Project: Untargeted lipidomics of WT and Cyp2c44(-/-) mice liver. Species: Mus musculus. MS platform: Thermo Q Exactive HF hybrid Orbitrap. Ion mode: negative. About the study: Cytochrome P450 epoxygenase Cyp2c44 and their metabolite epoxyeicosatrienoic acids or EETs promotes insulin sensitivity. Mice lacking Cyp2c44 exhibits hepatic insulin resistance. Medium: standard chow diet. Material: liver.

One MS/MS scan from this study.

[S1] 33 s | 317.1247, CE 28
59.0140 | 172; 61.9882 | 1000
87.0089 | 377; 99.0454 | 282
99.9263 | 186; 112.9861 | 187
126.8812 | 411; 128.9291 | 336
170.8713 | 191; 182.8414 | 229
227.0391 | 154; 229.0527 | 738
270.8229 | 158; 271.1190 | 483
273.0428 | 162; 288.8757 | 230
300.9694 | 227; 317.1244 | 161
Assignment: Tentative composition C14H21O8-. Some main peaks are unassigned, so the spectrum may be mixed. The spectrum may be mixed.
